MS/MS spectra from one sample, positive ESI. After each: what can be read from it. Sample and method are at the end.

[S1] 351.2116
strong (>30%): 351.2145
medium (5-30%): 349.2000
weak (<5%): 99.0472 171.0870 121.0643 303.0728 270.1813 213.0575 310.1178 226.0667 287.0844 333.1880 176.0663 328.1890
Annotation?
Fragments with one fitting formula: 171.0870 C6H11N4O2+. RT 258 s.

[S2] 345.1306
strong (>30%): 163.0745 [C10H11O2+] 345.1319 [precursor] 105.0340 [C7H5O+]
medium (5-30%): 164.0800 152.1927 343.2529 157.1043 119.0874 147.0852 158.1635 311.0681 132.0914 139.9994 152.0668
What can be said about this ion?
Best ion formula, uncertain: C17H22NaO6+. Estimated probability 0.71. RT 258 s.

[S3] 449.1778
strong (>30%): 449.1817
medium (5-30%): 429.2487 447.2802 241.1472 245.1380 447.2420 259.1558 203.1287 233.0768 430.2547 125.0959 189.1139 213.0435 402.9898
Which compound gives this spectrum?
Fragments with one fitting formula: 125.0959 C8H13O+. RT 261 s.

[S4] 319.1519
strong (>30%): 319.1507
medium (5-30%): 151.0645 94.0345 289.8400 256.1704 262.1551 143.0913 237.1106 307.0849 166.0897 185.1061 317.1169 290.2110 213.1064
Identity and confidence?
Best ion formula, uncertain: C16H24NaO5+. A better scan would help confirm this. RT 264 s.

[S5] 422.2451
strong (>30%): 130.0648 [C9H8N+] 293.1880 [C19H23N3+•]
medium (5-30%): 168.0996 180.1031 420.2414 187.1135 148.0739 238.1302 [C12H18N2O3+•] 419.2374 147.0786 [C8H9N3+•] 245.1426 268.1601 420.1830 420.3073
What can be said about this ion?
C25H32N3O3+; most likely C25H31N3O3 as [M+H]+. No structure assigned. A better scan would help confirm this. Estimated probability 0.75. RT 265 s.

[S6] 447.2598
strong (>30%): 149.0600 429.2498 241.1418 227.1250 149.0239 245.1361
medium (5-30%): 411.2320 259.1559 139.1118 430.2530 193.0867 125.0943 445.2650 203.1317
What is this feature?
Best ion formula, uncertain: C22H39O9+. A better scan would help confirm this. RT 266 s.

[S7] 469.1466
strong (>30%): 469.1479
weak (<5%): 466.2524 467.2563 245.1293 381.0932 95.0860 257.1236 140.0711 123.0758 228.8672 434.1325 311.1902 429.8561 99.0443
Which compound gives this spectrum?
Best ion formula, uncertain: C23H26NaO9+. A better scan would help confirm this. RT 267 s.

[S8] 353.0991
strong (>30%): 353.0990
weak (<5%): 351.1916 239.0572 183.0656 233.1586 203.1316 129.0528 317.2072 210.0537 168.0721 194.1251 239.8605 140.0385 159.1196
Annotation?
Best ion formula, uncertain: C18H18NaO6+. A better scan would help confirm this. RT 268 s.

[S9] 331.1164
strong (>30%): 149.0590 [C9H9O2+]
medium (5-30%): 165.0541 [C9H9O3+] 150.0628 121.0294 221.1611
weak (<5%): 141.0842 217.1379 109.0987 293.2117 329.2336 127.0778 141.1255 166.0555 297.2224
Annotation?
C18H19O6+; most likely C18H18O6 as [M+H]+. No structure assigned. Likely class: Benzene and substituted derivatives. A better scan would help confirm this. Estimated probability 0.92. RT 268 s.
Chance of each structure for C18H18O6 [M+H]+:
- O=C(OCCOCCOC(=O)c1ccc(O)cc1)c1ccccc1 (in silico), p=0.15
- O=C(OCCOCCOC(=O)c1ccccc1O)c1ccccc1 (in silico), p=0.06
- something else, p=0.79

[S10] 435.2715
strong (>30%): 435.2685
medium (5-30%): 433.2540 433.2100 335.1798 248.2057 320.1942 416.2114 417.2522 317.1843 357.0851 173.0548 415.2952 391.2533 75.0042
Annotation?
Fragments with one fitting formula: 173.0548 C6H9N2O4+. RT 270 s.

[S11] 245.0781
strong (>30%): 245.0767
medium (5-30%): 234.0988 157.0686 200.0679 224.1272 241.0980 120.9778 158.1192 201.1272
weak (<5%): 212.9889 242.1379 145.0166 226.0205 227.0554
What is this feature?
Best ion formula, uncertain: C12H14NaO4+. A better scan would help confirm this. RT 270 s.

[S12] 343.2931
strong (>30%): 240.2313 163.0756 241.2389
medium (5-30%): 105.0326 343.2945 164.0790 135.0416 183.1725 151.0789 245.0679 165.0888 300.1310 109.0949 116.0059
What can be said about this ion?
No confident match or formula. RT 270 s.

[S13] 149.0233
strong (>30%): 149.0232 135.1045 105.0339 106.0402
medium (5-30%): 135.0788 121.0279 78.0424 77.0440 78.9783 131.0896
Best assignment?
The ion is C8H5O3+. A better scan would help confirm this. RT 271 s.

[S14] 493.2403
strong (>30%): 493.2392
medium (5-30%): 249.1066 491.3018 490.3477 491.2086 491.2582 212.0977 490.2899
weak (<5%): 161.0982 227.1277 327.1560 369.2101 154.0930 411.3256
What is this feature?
Best ion formula, uncertain: C24H38NaO9+. Another ion of the same compound would help confirm this. RT 272 s.

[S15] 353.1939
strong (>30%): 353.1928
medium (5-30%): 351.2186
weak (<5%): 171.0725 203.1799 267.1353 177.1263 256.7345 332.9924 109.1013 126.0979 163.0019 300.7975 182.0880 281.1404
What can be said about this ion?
Best ion formula, uncertain: C17H30NaO6+. Another ion of the same compound would help confirm this. RT 275 s.

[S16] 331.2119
strong (>30%): 149.0591 [C9H9O2+] 189.1125 [C9H17O4+]
medium (5-30%): 125.0964 [C8H13O+] 143.1053 313.2019 171.1008 [C9H15O3+] 295.1912 [C17H27O4+] 105.0327 [C7H5O+] 279.2341 97.0985 165.0556 153.0964 329.1564 190.1179
What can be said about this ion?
Best ion formula, uncertain: C17H31O6+. Estimated probability 0.70. RT 275 s.
Chance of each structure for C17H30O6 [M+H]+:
- O=C(O)CCCCCCCOC(=O)CCCCCCCC(=O)O (in silico), p=0.10
- something else, p=0.90

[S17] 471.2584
strong (>30%): 227.1265 [C12H19O4+] 453.2479 [C24H37O8+]
medium (5-30%): 245.1387 [C12H21O5+] 246.1382 163.1127 261.1016 228.1267 227.0544 [C10H11O6+] 179.1166 469.3084 342.1248 234.2328 81.0743 469.2715
Annotation?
Best ion formula, uncertain: C24H39O9+. Estimated probability 0.86. RT 277 s.

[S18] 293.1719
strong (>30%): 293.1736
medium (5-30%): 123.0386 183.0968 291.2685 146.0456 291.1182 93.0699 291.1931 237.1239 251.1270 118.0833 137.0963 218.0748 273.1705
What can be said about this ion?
Best ion formula, uncertain: C15H26NaO4+. A better scan would help confirm this. RT 278 s.

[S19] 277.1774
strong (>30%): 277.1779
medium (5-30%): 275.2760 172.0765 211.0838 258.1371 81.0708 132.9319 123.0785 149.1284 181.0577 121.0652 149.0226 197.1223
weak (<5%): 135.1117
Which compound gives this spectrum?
Best ion formula, uncertain: C15H26NaO3+. A better scan would help confirm this. RT 278 s.

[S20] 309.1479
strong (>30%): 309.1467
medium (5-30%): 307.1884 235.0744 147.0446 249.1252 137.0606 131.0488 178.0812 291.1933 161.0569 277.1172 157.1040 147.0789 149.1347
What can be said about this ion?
Best ion formula, uncertain: C20H21O3+. A better scan would help confirm this. RT 279 s.

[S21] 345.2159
strong (>30%): 345.2170 [precursor] 163.0751 [C10H11O2+] 105.0335 [C7H5O+]
medium (5-30%): 219.0758 [C11H11N2O3+] 285.2004 286.1948 147.0558 [C8H7N2O+] 123.0566 284.2020 184.0764 [C12H10NO+] 172.0745 [C11H10NO+] 290.1935 158.0604 [C10H8NO+] 206.0679 [C10H10N2O3+•]
What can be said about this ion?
C20H29N2O3+; most likely C20H28N2O3 as [M+H]+. No structure assigned. A better scan would help confirm this. Estimated probability 0.79. RT 279 s.

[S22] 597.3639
strong (>30%): 180.1019 [C10H14NO2+]
medium (5-30%): 305.1869 595.3458 597.3657 [precursor] 595.2956 181.1030 306.1919
weak (<5%): 345.1859 594.3399 315.1270 283.1504 581.3848
Best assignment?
Tentatively Stercobilinogen, CCC1C(=O)NC(Cc2[nH]c(Cc3[nH]c(CC4NC(=O)C(C)C4CC)c(C)c3CCC(=O)O)c(CCC(=O)O)c2C)C1C (C33H48N4O6, [M+H]+). Likely class: Tetrapyrroles and derivatives. Estimated probability 0.69. RT 280 s.
Chance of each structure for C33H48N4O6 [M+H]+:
- Stercobilinogen, CCC1C(=O)NC(Cc2[nH]c(Cc3[nH]c(CC4NC(=O)C(C)C4CC)c(C)c3CCC(=O)O)c(CCC(=O)O)c2C)C1C, p=0.69
- something else, p=0.31

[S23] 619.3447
strong (>30%): 619.3486 [precursor] 315.1683 [C16H24N2NaO3+] 227.1260 202.0820 [C7H12N3O4+]
medium (5-30%): 617.3536 327.1642 [C12H24N4NaO5+] 180.0980 [C5H14N3O4+] 494.3009 206.1137 [C7H16N3O4+] 415.2292 [C20H32N4NaO4+] 601.3242 431.2270 328.1709 209.1324 [C16H17+]
Identity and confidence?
Tentatively Stercobilinogen, CCC1C(=O)NC(Cc2[nH]c(Cc3[nH]c(CC4NC(=O)C(C)C4CC)c(C)c3CCC(=O)O)c(CCC(=O)O)c2C)C1C (C33H48N4O6, [M+Na]+). A better scan would help confirm this. Estimated probability 0.69. RT 281 s.
Chance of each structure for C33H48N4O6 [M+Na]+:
- Stercobilinogen, CCC1C(=O)NC(Cc2[nH]c(Cc3[nH]c(CC4NC(=O)C(C)C4CC)c(C)c3CCC(=O)O)c(CCC(=O)O)c2C)C1C, p=0.69
- something else, p=0.31

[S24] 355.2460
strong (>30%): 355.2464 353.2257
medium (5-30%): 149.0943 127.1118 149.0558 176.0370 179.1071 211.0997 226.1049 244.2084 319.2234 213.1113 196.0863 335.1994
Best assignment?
Best ion formula, uncertain: C18H36NaO5+. Another ion of the same compound would help confirm this. RT 281 s.

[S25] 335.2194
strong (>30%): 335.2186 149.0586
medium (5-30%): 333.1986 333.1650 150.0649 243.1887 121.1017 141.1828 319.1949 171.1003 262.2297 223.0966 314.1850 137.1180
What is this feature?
Best ion formula, uncertain: C18H32NaO4+. A better scan would help confirm this. RT 283 s.

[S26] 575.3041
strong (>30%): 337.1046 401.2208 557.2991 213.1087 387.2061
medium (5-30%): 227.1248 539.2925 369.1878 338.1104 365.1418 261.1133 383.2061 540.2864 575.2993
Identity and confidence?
Best ion formula, uncertain: C28H47O12+. A better scan would help confirm this. Some main peaks are unassigned, so the spectrum may be mixed. RT 283 s.

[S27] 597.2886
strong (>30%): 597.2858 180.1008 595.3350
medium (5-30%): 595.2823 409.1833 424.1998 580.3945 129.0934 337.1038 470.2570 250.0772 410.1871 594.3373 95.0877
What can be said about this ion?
The ion is C28H46NaO12+. Another ion of the same compound would help confirm this. RT 283 s.

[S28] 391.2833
strong (>30%): 373.2716 355.2616 [C24H35O2+] 327.2680 [C23H35O+] 391.2831 [precursor]
medium (5-30%): 374.2758 309.2570 [C23H33+] 337.2536 356.2655 147.1172 [C11H15+] 215.1797 [C16H23+] 161.1314 [C12H17+] 159.1171 [C12H15+] 201.1623 328.2679
Which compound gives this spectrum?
The ion is C24H39O4+. Likely class: Steroids and steroid derivatives. Estimated probability 1.00. RT 283 s.

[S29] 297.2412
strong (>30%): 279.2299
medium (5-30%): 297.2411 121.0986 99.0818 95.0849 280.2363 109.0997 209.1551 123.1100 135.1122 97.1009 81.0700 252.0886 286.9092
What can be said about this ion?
Best ion formula, uncertain: C18H33O3+. RT 284 s.

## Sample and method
Organism: Homo sapiens
MS platform: maXis
Material: feces
Dataset: Danone fermentation study
